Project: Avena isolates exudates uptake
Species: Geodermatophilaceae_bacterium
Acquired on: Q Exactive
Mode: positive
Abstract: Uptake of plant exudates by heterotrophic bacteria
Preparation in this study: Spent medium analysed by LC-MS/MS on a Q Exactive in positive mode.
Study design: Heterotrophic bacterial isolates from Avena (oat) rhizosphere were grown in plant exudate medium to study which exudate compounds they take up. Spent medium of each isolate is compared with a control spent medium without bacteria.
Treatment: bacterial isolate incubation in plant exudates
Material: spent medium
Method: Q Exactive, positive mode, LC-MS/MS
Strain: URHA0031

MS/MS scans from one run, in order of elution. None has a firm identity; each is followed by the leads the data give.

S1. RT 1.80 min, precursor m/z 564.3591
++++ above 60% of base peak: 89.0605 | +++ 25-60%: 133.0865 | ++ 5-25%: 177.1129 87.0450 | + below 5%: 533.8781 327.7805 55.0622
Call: Small ions: 89.0605 C4H9O2+, 87.0450 C4H7O2+. Formula: undetermined. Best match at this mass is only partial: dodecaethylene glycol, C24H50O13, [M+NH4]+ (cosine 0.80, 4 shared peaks).

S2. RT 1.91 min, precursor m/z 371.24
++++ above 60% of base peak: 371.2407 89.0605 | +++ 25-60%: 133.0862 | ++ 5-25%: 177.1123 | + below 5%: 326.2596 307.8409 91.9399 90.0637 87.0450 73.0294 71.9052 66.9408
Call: Small ions: 89.0605 C4H9O2+, 87.0450 C4H7O2+, 73.0294 C3H5O2+. Formula: undetermined. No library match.

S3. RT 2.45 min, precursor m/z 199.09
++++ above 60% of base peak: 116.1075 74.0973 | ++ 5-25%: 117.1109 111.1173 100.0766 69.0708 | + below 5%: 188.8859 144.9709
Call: Small ions: 111.1173 C8H15+, 74.0973 C4H12N+, 69.0708 C5H9+. Formula: undetermined. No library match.

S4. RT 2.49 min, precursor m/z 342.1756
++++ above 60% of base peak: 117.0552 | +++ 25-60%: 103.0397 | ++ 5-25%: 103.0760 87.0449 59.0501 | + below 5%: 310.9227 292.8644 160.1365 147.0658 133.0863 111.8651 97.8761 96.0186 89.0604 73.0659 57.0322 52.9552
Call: Small ions: 117.0552 C5H9O3+, 103.0397 C4H7O3+, 87.0449 C4H7O2+, 59.0501 C3H7O+. Formula: undetermined. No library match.

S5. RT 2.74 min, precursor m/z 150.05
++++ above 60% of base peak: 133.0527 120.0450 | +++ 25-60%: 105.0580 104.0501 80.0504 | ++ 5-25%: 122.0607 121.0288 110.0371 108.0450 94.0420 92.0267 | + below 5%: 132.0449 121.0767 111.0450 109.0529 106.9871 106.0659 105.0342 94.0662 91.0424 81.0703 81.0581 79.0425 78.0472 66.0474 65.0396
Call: Formula: undetermined. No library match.

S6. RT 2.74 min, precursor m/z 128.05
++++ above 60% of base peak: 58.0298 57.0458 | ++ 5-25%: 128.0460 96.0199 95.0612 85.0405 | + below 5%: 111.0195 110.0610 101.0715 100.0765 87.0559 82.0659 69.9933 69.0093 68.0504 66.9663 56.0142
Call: Formula: undetermined. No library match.

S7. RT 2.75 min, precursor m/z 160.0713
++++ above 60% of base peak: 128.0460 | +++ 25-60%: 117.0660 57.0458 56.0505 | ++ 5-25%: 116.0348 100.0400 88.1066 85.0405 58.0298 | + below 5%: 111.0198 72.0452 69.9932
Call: Small ions: 117.0660 C4H9N2O2+, 116.0348 C4H6NO3+, 100.0400 C4H6NO2+, 85.0405 C3H5N2O+, 58.0298 C2H4NO+, 57.0458 C2H5N2+, 56.0505 C3H6N+. Formula: undetermined. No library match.

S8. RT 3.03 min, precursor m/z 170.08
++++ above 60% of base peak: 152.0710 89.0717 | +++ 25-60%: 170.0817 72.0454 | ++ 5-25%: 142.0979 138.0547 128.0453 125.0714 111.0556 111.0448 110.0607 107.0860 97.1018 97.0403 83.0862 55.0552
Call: Small ions: 111.0556 C5H7N2O+, 107.0860 C8H11+, 97.0403 C4H5N2O+, 89.0717 C3H9N2O+, 83.0862 C6H11+, 72.0454 C3H6NO+, 55.0552 C4H7+. Formula: undetermined. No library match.
